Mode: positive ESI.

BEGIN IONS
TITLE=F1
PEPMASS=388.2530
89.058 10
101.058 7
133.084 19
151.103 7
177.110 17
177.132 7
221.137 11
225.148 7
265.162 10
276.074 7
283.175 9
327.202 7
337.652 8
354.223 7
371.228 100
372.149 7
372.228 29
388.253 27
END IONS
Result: Neutral losses: NH3 to 371.228. [M+NH4]+ of C16H34O9, probably Octaethylene glycol, OCCOCCOCCOCCOCCOCCOCCOCCO. This scan alone may not settle the call. (p = 0.78). Observed at 145 s.
Possible structures for C16H34O9 [M+NH4]+ (probability): Octaethylene glycol, OCCOCCOCCOCCOCCOCCOCCOCCO, p=0.78 | none of these, p=0.22

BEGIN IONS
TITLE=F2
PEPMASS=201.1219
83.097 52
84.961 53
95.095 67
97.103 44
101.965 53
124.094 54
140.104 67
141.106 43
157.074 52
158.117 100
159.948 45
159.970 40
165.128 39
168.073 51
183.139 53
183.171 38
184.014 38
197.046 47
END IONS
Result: Neutral losses: HNCO to 158.117. Ion formula C9H17N2O3+; adduct and structure open. This scan alone may not settle the call. Some main peaks are unassigned, so the spectrum may be mixed. Observed at 139 s.

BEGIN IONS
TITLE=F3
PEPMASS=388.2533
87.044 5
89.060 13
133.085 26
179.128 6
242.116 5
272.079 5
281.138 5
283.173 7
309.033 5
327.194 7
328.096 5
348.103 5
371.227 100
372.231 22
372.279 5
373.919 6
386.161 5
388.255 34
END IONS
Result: Neutral losses: NH3 to 371.227. [M+NH4]+ of C16H34O9, probably Octaethylene glycol, OCCOCCOCCOCCOCCOCCOCCOCCO. This scan alone may not settle the call. (p = 0.78). Observed at 147 s.
Possible structures for C16H34O9 [M+NH4]+ (probability): Octaethylene glycol, OCCOCCOCCOCCOCCOCCOCCOCCO, p=0.78 | none of these, p=0.22

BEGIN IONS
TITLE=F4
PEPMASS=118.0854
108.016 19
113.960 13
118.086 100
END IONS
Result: Best ion formula, uncertain: C5H12NO2+. Observed at 141 s.

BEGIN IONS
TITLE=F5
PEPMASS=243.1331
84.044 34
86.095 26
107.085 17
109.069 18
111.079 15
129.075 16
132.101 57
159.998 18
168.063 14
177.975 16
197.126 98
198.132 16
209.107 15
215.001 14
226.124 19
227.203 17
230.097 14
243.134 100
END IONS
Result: Neutral losses: CH2O2 to 197.126. Likely formula C11H18N2O4 ([M+H]+, ion C11H19N2O4+). Observed at 149 s.

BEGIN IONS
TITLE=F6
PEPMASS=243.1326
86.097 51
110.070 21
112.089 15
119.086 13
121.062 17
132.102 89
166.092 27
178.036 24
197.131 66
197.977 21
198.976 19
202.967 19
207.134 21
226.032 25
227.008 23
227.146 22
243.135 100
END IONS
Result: Ion formula C11H19N2O4+; adduct and structure open. This scan alone may not settle the call. Observed at 148 s.

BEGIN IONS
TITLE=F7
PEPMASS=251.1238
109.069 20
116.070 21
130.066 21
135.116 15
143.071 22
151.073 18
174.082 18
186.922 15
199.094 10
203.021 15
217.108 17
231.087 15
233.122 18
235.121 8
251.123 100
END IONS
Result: Best ion formula, uncertain: C12H20NaO4+. This scan alone may not settle the call. Observed at 139 s.

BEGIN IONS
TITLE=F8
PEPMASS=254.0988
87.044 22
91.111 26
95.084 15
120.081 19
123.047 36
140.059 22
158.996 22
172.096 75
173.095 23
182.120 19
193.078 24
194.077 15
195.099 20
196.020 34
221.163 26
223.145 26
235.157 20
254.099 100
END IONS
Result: Neutral losses: C2H4O2 to 194.077. Best ion formula, uncertain: C10H17NNaO5+. Another ion of the same compound would help confirm this. Observed at 143 s.

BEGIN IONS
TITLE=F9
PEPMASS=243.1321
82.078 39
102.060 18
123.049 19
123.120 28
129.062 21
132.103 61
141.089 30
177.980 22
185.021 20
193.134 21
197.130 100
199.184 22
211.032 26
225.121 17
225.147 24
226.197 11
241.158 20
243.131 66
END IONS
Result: Neutral losses: H2O to 225.121. Ion formula C11H19N2O4+; adduct and structure open. This scan alone may not settle the call. Observed at 144 s.

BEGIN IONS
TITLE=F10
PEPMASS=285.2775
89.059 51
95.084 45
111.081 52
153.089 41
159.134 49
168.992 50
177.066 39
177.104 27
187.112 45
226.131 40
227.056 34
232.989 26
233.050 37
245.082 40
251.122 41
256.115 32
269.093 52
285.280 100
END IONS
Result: Ion formula C18H37O2+; adduct and structure open. This scan alone may not settle the call. Some main peaks are unassigned, so the spectrum may be mixed. Observed at 145 s.

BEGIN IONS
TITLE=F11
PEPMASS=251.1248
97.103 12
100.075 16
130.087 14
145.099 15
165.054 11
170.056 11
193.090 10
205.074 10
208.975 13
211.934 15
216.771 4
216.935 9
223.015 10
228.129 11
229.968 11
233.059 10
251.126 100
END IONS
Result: Best ion formula, uncertain: C12H20NaO4+. This scan alone may not settle the call. Observed at 149 s.

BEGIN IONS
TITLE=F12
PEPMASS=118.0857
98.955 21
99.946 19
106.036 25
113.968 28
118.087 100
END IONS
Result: Ion formula C5H12NO2+; adduct and structure open. This scan alone may not settle the call. Observed at 145 s.

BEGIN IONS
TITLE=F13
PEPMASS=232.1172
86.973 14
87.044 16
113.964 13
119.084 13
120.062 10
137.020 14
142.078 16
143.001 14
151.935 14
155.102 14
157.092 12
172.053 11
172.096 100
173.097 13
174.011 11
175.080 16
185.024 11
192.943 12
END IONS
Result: Neutral losses: C2H4O2 to 172.096. Best ion formula, uncertain: C10H18NO5+. This scan alone may not settle the call. Some main peaks are unassigned, so the spectrum may be mixed. Observed at 142 s.

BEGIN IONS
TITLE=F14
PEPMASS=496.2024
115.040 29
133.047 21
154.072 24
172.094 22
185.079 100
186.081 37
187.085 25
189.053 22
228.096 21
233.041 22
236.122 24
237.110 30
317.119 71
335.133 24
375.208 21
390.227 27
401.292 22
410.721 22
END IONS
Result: Neutral losses: C12H20O10 to 172.094. Best ion formula, uncertain: C20H34NO13+. Observed at 141 s.

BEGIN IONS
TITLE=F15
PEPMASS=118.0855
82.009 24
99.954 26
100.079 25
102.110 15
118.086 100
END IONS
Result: Best ion formula, uncertain: C5H12NO2+. This scan alone may not settle the call. Observed at 137 s.

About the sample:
Sample origin: Homo sapiens
Instrument: maXis
Material: skin swab, Arm
Clinical group: healthy
Method: C18 positive ESI, maXis Q-TOF
Treatment: personal products before study
Time: week 0
Data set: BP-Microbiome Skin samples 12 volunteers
